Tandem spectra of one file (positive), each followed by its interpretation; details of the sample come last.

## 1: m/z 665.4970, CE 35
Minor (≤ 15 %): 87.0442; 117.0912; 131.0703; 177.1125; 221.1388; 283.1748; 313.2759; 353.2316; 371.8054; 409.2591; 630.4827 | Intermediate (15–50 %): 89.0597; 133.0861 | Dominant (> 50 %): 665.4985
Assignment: Tentative composition C37H70NaO8+. Confidence 0.53. The spectrum may be mixed. Elutes at 194 s.
Peak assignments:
  m/z 665.4985 C37H70NaO8+ (precursor)
  m/z 353.2316 C20H33O5+
  m/z 283.1748 C12H27O7+
  m/z 131.0703 C6H11O3+
  m/z 117.0912 C6H13O2+
  m/z 87.0442 C4H7O2+

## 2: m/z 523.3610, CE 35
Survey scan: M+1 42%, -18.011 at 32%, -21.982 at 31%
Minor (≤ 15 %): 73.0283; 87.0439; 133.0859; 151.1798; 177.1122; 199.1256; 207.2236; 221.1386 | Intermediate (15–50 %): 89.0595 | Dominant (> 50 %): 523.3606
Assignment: Tentative composition C28H52NaO7+. Elutes at 191 s.
Peak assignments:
  m/z 523.3606 C28H52NaO7+ (precursor)
  m/z 87.0439 C4H7O2+
  m/z 73.0283 C3H5O2+

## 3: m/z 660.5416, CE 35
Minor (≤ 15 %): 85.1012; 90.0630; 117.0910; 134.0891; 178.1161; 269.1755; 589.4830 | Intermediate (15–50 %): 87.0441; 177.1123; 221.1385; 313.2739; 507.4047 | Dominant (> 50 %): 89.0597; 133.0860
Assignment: Ion C37H74NO8+, likely [M+NH4]+ of C37H70O8; structure open. Another ion of the same compound would help confirm this. Confidence 0.78. The spectrum may be mixed. Elutes at 192 s.
Peak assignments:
  m/z 589.4830 C37H65O5+
  m/z 313.2739 C19H37O3+
  m/z 269.1755 C15H25O4+
  m/z 117.0910 C6H13O2+
  m/z 87.0441 C4H7O2+
  m/z 85.1012 C6H13+

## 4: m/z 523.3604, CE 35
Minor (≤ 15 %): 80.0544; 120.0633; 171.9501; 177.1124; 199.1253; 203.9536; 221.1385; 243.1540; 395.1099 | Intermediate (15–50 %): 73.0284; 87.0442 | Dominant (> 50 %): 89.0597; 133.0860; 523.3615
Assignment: Tentative composition C28H52NaO7+. The spectrum may be mixed. Elutes at 194 s.
Peak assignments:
  m/z 523.3615 C28H52NaO7+ (precursor)
  m/z 87.0442 C4H7O2+
  m/z 73.0284 C3H5O2+

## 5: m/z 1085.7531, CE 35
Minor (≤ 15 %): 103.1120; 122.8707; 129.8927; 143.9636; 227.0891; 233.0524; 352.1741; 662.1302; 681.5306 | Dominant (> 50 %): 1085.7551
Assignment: Tentative composition C54H110NaO19+. Another ion of the same compound would help confirm this. Elutes at 194 s.

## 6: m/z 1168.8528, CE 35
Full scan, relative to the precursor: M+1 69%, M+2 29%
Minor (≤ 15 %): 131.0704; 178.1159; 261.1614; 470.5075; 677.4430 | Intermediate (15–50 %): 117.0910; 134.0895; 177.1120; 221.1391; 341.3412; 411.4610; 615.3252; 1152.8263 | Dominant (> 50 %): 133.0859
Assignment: [M+NH4]+ of C58H118O21; a weak lead is CCCCCCCCCCCCCCCCCCOCCOCCOCCOCCOCCOCCOCCOCCOCCOCCOCCOCCOCCOCCOCCOCCOCCOCCOCCOCCO or something close to it. Confidence 0.51. Elutes at 195 s.
Possible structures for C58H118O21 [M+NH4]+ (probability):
  CCCCCCCCCCCCCCCCCCOCCOCCOCCOCCOCCOCCOCCOCCOCCOCCOCCOCCOCCOCCOCCOCCOCCOCCOCCOCCO 0.33
  other 0.67
Peak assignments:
  m/z 341.3412 C22H45O2+
  m/z 221.1391 C10H21O5+
  m/z 177.1120 C8H17O4+
  m/z 131.0704 C6H11O3+
  m/z 117.0910 C6H13O2+

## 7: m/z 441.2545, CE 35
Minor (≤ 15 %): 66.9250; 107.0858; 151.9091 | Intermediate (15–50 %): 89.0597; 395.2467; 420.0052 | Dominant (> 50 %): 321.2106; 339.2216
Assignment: By mass alone: 107.0858 C8H11+, 89.0597 C4H9O2+. Candidate ion formulas, none certain: C20H43O6P2+ (score 0.17, explains 73%); C21H37N4O4S+ (score 0.13, explains 73%). Elutes at 191 s.

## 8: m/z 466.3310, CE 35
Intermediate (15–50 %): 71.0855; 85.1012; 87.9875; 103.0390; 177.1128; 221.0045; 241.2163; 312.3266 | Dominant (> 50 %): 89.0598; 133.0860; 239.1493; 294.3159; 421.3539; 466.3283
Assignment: Probably LPE O-18:1, C23H48NO6P, as [M+H]+. This scan alone may not settle the call. Confidence 0.80. The spectrum may be mixed. Elutes at 193 s.
Peak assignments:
  m/z 466.3283 C23H49NO6P+ (precursor)
  m/z 312.3266 C20H42NO+
  m/z 294.3159 C20H40N+
  m/z 241.2163 C15H29O2+
  m/z 103.0390 C4H7O3+
  m/z 85.1012 C6H13+
  m/z 71.0855 C5H11+

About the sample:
Species: Homo sapiens
Instrument: Obitrap ID-X Tribrid
Study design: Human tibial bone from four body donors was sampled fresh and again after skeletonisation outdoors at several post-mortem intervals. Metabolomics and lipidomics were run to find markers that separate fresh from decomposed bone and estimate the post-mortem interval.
Sample: method: reversed-phase C18, positive ESI, lipidomics; time: 2-10 days (fresh, pre-placement); clinical group: deceased body donor; decomposition stage: Fresh; material: tibial bone
Project: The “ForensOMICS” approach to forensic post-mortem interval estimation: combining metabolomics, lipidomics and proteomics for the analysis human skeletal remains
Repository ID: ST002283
